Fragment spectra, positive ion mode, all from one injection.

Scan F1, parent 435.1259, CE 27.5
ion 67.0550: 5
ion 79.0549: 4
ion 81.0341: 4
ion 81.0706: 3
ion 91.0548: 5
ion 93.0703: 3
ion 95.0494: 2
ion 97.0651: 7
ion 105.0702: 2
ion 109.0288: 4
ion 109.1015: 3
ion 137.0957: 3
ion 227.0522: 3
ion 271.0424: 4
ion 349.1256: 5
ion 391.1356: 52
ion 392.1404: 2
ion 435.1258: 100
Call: Neutral losses: C3H2O3 to 349.1256. Small ions: 109.1015 C8H13+, 109.0288 C6H5O2+, 97.0651 C6H9O+, 93.0703 C7H9+, 91.0548 C7H7+. Tentative formulas, best first: C25H23O5S+ 0.22. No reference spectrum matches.

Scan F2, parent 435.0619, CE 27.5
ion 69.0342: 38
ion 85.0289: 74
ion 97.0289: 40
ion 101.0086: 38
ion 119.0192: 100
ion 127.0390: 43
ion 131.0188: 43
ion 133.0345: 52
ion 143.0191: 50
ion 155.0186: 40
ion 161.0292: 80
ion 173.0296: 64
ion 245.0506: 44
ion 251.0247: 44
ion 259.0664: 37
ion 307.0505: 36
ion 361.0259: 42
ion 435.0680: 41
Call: Small ions: 127.0390 C6H7O3+, 97.0289 C5H5O2+, 85.0289 C4H5O2+. No confident formula. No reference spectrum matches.

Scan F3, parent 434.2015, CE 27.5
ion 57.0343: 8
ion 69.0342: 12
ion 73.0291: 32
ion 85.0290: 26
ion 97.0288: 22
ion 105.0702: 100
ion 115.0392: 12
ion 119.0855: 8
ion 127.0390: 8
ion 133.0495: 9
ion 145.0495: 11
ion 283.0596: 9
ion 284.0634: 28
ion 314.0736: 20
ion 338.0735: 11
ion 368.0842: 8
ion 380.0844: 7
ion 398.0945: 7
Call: Likely Phenylethyl primeveroside, OC1COC(OCC2OC(OCCc3ccccc3)C(O)C(O)C2O)C(O)C1O or a close isomer (C19H28O10, [M+NH4]+). Class: Organooxygen compounds.
Peaks: 57.0343: C3H5O+ | 69.0342: C4H5O+ | 73.0291: C3H5O2+ | 85.0290: C4H5O2+ | 97.0288: C5H5O2+ | 105.0702: C8H9+ | 115.0392: C5H7O3+ | 119.0855: C9H11+ | 127.0390: C6H7O3+ | 133.0495: C5H9O4+ | 145.0495: C6H9O4+

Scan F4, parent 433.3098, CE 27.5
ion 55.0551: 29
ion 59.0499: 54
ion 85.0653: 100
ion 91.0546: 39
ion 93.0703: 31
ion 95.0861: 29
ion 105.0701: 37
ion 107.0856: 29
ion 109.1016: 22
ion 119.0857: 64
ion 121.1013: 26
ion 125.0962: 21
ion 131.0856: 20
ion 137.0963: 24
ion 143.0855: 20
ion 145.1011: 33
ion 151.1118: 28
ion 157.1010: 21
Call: Tentative composition C30H41O2+.
Peaks: 55.0551: C4H7+ | 59.0499: C3H7O+ | 85.0653: C5H9O+ | 91.0546: C7H7+ | 93.0703: C7H9+ | 95.0861: C7H11+ | 105.0701: C8H9+ | 107.0856: C8H11+ | 109.1016: C8H13+ | 119.0857: C9H11+ | 121.1013: C9H13+ | 125.0962: C8H13O+ | 131.0856: C10H11+ | 137.0963: C9H13O+ | 143.0855: C11H11+ | 145.1011: C11H13+ | 151.1118: C10H15O+ | 157.1010: C12H13+
Chance of each structure for C30H42O3 [M+H-H2O]+: 0.06 CC(C=CC=C(C)C=CC1=C(C)CC(O)CC1(C)C)=CC=CC=C(C)C=CC(=O)C(C)(C)O | 0.05 CC(C=CC=C(C)C=CC12OC1(C)CC(O)CC2(C)C)=CC=CC=C(C)C=CC=C(C)CO (in silico) | 0.89 other

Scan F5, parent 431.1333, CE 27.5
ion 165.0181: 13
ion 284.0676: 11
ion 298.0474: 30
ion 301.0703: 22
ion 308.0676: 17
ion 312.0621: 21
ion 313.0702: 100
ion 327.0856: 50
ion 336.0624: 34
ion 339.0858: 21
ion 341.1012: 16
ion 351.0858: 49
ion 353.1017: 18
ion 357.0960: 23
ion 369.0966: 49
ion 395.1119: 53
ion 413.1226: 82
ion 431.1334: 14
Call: [M+H]+ of C22H22O9; a weak lead is Torosaflavone B, COc1ccc(-c2cc(=O)c3c(O)c(C4CC(O)C(O)C(C)O4)c(O)cc3o2)cc1O or something close to it.
Peaks: 165.0181: C8H5O4+ | 284.0676: C16H12O5+• | 298.0474: C16H10O6+• | 301.0703: C16H13O6+ | 308.0676: C18H12O5+• | 313.0702: C17H13O6+ | 336.0624: C19H12O6+• | 339.0858: C19H15O6+ loss of C3H8O3 | 351.0858: C20H15O6+ loss of C2H8O3 | 353.1017: C20H17O6+ loss of C2H6O3 | 369.0966: C20H17O7+ loss of C2H6O2 | 395.1119: C22H19O7+ loss of 2 H2O | 413.1226: C22H21O8+ loss of H2O | 431.1334: C22H23O9+ (precursor)
Chance of each structure for C22H22O9 [M+H]+: 0.16 Alternanthin, COc1cc(-c2cc(=O)c3c(O)c(C4CC(O)C(O)C(C)O4)c(O)cc3o2)ccc1O | 0.06 Torosaflavone B, COc1ccc(-c2cc(=O)c3c(O)c(C4CC(O)C(O)C(C)O4)c(O)cc3o2)cc1O | 0.78 other

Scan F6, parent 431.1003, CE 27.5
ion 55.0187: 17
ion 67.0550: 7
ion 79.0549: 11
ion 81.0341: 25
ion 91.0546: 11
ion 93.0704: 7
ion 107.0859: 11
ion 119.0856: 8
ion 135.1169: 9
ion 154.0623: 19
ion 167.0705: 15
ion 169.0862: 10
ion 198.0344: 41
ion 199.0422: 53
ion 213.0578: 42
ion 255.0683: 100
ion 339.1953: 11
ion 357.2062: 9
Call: Neutral losses: C6H8O6 to 255.0683. Tentative formulas, best first: C18H23O10S+ 0.85; C21H20ClN2O6+ 0.08. Top candidate: [M+H]+ of C18H22O10S. Under C18H23O10S+: main product ions: 255.0683 C12H15O4S+, 213.0578 C10H13O3S+, 199.0422 C9H11O3S+, 169.0862 C9H13O3+, 167.0705 C9H11O3+, 135.1169 C10H15+, 119.0856 C9H11+, 107.0859 C8H11+, 93.0704 C7H9+, 91.0546 C7H7+, 81.0341 C5H5O+, 79.0549 C6H7+, 67.0550 C5H7+, 55.0187 C3H3O+. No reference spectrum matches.

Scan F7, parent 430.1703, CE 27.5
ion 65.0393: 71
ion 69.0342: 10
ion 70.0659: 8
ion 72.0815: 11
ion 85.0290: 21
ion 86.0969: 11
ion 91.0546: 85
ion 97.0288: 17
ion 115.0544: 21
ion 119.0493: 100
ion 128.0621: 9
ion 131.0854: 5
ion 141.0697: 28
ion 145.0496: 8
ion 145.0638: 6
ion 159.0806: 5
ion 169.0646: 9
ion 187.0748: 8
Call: Small ions: 145.0496 C6H9O4+, 141.0697 C11H9+, 131.0854 C10H11+, 115.0544 C9H7+, 97.0288 C5H5O2+, 91.0546 C7H7+, 86.0969 C5H12N+, 85.0290 C4H5O2+. No confident formula. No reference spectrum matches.

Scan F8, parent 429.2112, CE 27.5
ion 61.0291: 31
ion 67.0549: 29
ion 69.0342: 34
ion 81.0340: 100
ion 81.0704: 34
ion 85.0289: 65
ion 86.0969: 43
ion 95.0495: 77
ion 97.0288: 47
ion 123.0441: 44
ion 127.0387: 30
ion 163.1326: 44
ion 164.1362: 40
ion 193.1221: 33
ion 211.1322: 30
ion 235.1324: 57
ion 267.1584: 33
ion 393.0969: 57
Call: Neutral losses: C6H10O5 to 267.1584. Small ions: 163.1326 C8H19O3+, 127.0387 C6H7O3+, 123.0441 C7H7O2+, 97.0288 C5H5O2+, 95.0495 C6H7O+, 86.0969 C5H12N+, 85.0289 C4H5O2+, 81.0704 C6H9+, 81.0340 C5H5O+. No confident formula. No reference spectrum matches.

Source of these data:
Source given for the study: Oenanthe javanica
Mass spectrometer: Q Exactive
Project: Reference metabolome of Oenanthe javanica, several tissues, redundant spectra removed
